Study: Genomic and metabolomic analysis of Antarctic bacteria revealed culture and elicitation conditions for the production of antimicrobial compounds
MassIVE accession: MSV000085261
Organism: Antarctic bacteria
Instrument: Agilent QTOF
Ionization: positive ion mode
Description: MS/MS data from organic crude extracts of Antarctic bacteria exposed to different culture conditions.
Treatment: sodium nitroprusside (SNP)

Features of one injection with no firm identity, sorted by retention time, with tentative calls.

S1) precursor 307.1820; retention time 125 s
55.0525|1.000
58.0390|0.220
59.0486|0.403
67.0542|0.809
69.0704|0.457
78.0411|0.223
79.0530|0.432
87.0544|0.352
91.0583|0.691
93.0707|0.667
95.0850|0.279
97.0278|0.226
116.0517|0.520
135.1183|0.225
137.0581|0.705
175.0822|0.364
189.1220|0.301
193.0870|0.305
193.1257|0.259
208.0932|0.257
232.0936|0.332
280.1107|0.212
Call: Small ions: 93.0707 C7H9+, 67.0542 C5H7+, 55.0525 C4H7+.

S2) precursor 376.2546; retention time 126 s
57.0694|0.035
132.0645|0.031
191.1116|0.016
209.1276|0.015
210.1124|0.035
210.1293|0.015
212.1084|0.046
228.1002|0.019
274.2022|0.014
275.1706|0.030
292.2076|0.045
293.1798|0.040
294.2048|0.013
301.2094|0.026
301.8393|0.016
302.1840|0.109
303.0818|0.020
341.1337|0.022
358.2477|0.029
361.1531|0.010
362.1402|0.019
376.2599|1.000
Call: Tentative composition C21H34N3O3+. This scan alone may not settle the call.

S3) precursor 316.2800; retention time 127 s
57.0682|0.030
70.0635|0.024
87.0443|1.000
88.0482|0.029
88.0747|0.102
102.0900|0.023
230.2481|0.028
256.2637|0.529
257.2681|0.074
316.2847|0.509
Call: Tentatively 2-[dodecyl(2-hydroxyethyl)amino]ethyl acetate, CCCCCCCCCCCCN(CCO)CCOC(C)=O or a related isomer (C18H37NO3, [M+H]+). Confidence 0.58.
Possible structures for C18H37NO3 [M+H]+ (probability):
2-[dodecyl(2-hydroxyethyl)amino]ethyl acetate, CCCCCCCCCCCCN(CCO)CCOC(C)=O 0.58
other 0.42

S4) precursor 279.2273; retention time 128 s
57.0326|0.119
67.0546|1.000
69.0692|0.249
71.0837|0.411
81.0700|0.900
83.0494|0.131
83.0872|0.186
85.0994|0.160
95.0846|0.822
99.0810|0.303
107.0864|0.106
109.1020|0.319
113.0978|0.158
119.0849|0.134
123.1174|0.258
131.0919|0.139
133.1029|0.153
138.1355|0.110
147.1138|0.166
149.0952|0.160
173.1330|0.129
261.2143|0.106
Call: Tentative composition C18H31O2+. Confidence 0.80.

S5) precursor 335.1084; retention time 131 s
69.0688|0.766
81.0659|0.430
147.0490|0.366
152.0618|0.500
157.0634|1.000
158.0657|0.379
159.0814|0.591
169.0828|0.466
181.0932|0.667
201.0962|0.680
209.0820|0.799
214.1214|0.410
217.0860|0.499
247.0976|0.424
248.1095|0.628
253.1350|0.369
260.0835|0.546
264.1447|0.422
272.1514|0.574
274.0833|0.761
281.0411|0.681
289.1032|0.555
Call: Precursor loses CH2O2 to 289.1032. Small ions: 69.0688 C5H9+.

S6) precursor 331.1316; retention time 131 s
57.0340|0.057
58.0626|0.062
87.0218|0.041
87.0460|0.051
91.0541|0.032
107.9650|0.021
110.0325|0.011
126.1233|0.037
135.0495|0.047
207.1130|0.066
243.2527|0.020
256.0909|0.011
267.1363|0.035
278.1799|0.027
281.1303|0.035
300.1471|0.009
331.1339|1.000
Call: Small ions: 91.0541 C7H7+, 57.0340 C3H5O+. Commonly read as 91.0541 (benzyl or tropylium), though other structures fit.

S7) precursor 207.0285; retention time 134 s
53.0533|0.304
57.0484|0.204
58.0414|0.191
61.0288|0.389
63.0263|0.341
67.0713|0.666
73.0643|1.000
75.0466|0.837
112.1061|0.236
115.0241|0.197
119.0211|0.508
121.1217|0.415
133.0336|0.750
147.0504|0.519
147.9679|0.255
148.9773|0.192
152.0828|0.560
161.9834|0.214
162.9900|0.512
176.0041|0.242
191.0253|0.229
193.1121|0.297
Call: Small ions: 61.0288 C2H5O2+.

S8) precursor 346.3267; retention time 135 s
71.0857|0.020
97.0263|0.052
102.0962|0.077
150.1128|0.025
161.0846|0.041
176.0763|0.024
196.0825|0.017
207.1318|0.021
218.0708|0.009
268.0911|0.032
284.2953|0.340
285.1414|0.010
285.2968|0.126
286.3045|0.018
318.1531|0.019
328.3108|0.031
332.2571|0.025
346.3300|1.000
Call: Tentative composition C20H44NO3+. This scan alone may not settle the call. Confidence 0.90.
Possible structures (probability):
2-[2-(2-hydroxyethoxy)ethyl-tetradecylamino]ethanol, CCCCCCCCCCCCCCN(CCO)CCOCCO as [M+H]+ 0.07
15-hydroxyicosanoic acid, CCCCCC(O)CCCCCCCCCCCCCC(=O)O as [M+NH4]+ 0.03
other 0.90

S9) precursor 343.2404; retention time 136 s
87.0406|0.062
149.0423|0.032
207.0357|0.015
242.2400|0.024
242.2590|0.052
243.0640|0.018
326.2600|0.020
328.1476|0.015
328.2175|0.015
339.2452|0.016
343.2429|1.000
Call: Tentative composition C17H36NaO5+. This ion alone may not settle the call.

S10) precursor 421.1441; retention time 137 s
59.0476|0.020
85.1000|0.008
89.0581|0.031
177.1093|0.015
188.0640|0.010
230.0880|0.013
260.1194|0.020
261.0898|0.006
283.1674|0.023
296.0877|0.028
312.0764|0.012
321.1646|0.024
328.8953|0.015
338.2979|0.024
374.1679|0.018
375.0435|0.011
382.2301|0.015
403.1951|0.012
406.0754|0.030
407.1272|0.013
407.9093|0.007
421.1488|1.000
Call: Small ions: 89.0581 C4H9O2+, 85.1000 C6H13+, 59.0476 C3H7O+. Commonly read as 89.0581 (polyethylene glycol unit), though other structures fit.

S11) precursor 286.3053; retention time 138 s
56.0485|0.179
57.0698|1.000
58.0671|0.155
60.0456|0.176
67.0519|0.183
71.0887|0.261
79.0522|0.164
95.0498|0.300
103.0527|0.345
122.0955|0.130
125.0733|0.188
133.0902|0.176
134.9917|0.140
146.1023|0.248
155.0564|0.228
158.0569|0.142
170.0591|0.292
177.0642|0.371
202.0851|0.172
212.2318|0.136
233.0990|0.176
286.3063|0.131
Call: Small ions: 60.0456 C2H6NO+, 57.0698 C4H9+, 56.0485 C3H6N+.

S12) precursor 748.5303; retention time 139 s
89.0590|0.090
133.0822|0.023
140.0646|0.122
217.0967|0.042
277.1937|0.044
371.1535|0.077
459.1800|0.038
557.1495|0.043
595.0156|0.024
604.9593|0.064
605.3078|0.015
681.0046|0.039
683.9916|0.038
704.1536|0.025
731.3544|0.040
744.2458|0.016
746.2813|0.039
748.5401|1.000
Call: Tentative composition C36H78NO14+. This scan alone may not settle the call.

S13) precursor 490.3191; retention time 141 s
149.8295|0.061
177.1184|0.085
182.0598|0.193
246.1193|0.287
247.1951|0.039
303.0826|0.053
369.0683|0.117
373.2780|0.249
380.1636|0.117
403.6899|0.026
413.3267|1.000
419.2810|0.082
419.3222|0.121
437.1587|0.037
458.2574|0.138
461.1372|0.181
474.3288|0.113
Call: Tentative composition C25H45N3NaO5+. This scan alone may not settle the call. Confidence 0.73.

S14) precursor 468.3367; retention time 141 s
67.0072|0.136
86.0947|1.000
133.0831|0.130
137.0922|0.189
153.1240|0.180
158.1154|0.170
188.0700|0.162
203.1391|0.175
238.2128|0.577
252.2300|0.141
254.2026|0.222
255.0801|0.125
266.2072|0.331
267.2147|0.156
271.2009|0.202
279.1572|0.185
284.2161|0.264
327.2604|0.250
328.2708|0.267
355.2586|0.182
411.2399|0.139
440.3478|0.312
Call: Tentative composition C25H46N3O5+. This scan alone may not settle the call. Confidence 0.69.

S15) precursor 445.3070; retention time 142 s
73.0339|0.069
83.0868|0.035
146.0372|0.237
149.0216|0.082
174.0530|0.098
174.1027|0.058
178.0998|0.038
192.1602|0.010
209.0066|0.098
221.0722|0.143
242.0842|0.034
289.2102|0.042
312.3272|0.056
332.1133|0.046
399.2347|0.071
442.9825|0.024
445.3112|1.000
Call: Ion formula C22H46NaO7+; adduct and structure open. This ion alone may not settle the call.

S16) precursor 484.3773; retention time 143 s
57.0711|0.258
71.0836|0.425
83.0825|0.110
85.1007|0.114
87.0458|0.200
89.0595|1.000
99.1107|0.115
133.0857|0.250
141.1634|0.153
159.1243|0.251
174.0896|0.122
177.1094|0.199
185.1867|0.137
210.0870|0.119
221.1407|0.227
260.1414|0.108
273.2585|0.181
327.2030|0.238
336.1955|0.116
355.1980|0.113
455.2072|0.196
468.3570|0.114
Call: Tentative composition C24H54NO8+. This scan alone may not settle the call. Confidence 0.72.

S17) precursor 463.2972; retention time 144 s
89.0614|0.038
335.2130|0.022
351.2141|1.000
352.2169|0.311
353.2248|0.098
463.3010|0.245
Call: Tentative composition C25H44NaO6+. This scan alone may not settle the call. Confidence 0.60.
Possible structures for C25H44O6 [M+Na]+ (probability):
CCCCCCC(C)(C)c1ccc(OCCOCCOCCOCCOCCO)cc1 0.13
other 0.87

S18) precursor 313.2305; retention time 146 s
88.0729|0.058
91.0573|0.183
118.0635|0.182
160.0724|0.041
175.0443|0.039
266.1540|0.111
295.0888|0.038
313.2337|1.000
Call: Tentative composition C16H34NaO4+. This ion alone may not settle the call.

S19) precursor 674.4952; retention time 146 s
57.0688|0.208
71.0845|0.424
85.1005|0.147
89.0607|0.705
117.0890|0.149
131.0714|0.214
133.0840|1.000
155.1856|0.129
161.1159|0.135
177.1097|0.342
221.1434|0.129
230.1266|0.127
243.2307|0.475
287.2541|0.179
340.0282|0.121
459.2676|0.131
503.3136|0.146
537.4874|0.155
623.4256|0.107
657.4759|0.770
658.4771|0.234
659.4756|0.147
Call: C33H72NO12+; most likely C33H68O12 as [M+NH4]+. No structure assigned. Likely class: Organooxygen compounds. This scan alone may not settle the call. Confidence 0.77.
Possible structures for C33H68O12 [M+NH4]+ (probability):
CCCCCCCCCCCOCCOCCOCCOCCOCCOCCOCCOCCOCCOCCOCCO 0.26
other 0.74

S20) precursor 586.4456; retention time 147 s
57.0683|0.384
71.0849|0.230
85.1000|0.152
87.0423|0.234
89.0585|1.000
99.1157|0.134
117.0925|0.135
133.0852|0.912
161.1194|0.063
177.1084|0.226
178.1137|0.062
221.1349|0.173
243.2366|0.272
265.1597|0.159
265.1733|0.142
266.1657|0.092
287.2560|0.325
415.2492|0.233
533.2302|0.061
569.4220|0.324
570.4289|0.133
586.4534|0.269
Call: Tentatively CCCCCCCCCCCOCCOCCOCCOCCOCCOCCOCCOCCOCCO or a related isomer (C29H60O10, [M+NH4]+). Likely class: Organooxygen compounds. Confidence 0.59.
Possible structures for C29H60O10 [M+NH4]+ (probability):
CCCCCCCCCCCOCCOCCOCCOCCOCCOCCOCCOCCOCCO 0.59
other 0.41

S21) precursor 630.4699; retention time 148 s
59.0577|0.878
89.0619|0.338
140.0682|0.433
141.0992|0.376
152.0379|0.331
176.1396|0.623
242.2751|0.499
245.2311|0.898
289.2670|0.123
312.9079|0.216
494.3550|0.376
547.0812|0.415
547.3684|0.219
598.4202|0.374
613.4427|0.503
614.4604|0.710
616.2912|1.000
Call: Tentative composition C31H68NO11+. This scan alone may not settle the call.

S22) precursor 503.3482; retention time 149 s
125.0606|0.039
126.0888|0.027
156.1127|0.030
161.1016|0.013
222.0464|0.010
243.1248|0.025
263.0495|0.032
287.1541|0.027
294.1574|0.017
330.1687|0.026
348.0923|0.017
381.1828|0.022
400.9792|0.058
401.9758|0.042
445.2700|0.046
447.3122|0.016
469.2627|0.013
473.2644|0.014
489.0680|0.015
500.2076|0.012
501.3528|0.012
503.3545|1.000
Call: Ion formula C25H52NaO8+; adduct and structure open. This ion alone may not settle the call.
